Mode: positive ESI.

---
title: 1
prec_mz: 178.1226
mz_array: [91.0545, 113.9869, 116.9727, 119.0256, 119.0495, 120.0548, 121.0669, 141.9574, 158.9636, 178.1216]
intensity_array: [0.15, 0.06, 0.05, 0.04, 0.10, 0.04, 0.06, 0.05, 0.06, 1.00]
Neutral losses: C3H9N to 119.0495. Fragments: 119.0495 C8H7O+, 91.0545 C7H7+. Composition C11H16NO+; not identified further. Eluted at 1.8 min.

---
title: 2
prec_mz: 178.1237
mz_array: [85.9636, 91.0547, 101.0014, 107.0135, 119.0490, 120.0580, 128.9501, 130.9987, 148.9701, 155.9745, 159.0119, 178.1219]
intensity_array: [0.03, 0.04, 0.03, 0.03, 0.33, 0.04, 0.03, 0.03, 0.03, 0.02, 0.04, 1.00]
Neutral losses: C3H9N to 119.0490. Composition C11H16NO+; not identified further. A better scan would help confirm this. Eluted at 1.9 min.

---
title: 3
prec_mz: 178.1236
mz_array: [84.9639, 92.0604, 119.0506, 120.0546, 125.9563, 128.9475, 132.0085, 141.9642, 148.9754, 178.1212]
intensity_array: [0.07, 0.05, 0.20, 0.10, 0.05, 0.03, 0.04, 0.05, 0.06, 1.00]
Neutral losses: C3H9N to 119.0506. Composition C11H16NO+; not identified further. A better scan would help confirm this. Eluted at 1.9 min.

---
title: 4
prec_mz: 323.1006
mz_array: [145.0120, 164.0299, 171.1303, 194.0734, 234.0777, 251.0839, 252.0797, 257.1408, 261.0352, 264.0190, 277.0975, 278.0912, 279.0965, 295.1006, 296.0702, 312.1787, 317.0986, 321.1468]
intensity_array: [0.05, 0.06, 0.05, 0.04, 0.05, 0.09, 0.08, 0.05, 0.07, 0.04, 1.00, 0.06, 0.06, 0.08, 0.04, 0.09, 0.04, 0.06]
Tentative composition C18H15N2O4+. A better scan would help confirm this. Eluted at 2.1 min.

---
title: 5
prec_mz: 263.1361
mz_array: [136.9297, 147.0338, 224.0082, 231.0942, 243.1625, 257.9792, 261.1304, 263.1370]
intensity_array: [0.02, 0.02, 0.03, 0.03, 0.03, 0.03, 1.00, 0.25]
Tentative composition C12H20N2NaO3+. This ion alone may not settle the call. Eluted at 2.1 min.

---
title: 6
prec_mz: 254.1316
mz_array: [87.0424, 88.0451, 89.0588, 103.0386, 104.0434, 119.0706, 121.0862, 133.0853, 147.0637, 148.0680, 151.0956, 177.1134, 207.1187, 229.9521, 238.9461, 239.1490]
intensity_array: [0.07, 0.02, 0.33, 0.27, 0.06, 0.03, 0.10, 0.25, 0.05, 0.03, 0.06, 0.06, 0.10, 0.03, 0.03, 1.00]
Unassigned. Eluted at 2.1 min.

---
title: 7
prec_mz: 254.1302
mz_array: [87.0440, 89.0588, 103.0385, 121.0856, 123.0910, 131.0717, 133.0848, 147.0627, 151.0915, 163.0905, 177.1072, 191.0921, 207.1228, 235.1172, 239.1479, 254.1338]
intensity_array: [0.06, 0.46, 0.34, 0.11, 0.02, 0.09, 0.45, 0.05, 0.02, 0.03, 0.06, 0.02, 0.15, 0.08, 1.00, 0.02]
Unassigned. Eluted at 2.2 min.

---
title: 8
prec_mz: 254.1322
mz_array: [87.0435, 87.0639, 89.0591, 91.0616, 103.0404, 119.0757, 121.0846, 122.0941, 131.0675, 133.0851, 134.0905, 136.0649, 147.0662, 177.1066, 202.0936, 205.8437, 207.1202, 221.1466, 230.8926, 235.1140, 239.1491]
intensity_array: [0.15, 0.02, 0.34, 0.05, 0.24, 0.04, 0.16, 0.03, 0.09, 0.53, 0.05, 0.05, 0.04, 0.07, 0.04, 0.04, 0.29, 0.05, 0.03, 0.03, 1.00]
By mass alone: 89.0591 C4H9O2+, 87.0435 C4H7O2+. Eluted at 2.2 min.

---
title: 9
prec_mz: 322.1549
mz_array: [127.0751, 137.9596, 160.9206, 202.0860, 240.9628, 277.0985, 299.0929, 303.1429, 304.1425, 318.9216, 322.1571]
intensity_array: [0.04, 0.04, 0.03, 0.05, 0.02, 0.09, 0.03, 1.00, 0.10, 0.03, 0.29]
Neutral losses: H2O to 304.1425. Tentative composition C19H20N3O2+. A better scan would help confirm this. Eluted at 2.2 min.

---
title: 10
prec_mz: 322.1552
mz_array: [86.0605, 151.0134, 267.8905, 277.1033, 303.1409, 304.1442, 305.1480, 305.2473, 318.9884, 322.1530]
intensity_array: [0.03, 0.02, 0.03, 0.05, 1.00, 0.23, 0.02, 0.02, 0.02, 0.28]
Tentative composition C19H20N3O2+. A better scan would help confirm this. Eluted at 2.2 min.

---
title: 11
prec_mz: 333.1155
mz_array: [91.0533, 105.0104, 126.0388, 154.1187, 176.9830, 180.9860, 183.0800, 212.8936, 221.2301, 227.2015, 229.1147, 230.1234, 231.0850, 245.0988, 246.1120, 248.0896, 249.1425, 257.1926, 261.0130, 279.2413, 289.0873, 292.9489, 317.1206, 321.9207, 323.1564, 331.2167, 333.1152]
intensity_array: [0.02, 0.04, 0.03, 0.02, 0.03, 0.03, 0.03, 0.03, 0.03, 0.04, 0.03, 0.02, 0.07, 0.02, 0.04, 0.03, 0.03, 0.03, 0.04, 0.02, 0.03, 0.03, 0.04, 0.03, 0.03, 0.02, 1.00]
Composition C12H22NaO9+; not identified further. A better scan would help confirm this. Eluted at 2.3 min.

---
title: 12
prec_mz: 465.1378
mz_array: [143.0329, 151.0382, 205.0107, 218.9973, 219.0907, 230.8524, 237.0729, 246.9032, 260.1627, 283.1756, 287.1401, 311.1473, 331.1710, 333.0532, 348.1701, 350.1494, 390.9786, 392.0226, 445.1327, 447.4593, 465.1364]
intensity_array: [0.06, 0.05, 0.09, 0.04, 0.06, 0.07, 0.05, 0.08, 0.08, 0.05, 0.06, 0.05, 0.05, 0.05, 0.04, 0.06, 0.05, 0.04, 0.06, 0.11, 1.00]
Tentative composition C20H26NaO11+. A better scan would help confirm this. Eluted at 2.3 min.

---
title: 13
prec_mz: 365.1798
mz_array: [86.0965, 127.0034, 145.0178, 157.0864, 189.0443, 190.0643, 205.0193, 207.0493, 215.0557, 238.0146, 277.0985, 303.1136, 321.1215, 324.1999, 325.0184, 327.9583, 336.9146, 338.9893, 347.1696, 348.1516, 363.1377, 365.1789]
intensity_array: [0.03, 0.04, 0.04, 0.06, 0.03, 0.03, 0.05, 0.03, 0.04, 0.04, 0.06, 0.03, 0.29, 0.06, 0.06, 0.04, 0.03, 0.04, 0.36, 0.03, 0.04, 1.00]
Neutral losses: H2O to 347.1696. By mass alone: 157.0864 C8H13O3+, 86.0965 C5H12N+. Eluted at 2.4 min.

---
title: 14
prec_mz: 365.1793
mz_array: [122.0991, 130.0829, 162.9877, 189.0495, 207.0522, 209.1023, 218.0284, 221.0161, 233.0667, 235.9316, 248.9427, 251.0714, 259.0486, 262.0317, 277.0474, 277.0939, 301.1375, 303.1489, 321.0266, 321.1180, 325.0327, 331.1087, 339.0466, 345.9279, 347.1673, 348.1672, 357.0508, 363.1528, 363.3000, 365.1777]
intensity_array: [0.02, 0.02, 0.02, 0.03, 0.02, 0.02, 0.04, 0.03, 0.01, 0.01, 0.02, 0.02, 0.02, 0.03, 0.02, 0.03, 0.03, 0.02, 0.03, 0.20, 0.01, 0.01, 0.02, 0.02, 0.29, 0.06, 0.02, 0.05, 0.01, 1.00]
Neutral losses: H2O to 347.1673. Ranked ion formulas (unconfirmed): C15H26N4NaO5+ 0.09. Eluted at 2.4 min.

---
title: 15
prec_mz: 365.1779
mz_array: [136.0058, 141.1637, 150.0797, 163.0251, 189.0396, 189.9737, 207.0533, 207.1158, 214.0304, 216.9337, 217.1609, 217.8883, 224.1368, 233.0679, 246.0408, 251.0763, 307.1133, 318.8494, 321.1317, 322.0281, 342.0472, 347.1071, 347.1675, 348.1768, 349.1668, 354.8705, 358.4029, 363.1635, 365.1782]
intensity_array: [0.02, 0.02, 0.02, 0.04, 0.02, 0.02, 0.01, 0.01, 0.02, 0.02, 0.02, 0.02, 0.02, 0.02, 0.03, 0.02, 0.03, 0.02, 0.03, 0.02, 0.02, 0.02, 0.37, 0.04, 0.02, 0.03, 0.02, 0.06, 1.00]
Neutral losses: H2O to 347.1675. By mass alone: 141.1637 C10H21+. Eluted at 2.4 min.

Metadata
Source: Homo sapiens
MS platform: maXis impact HD
This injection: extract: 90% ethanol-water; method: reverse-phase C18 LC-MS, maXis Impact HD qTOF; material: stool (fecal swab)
Study: American Gut Phase 1 - Metabolomics
Repository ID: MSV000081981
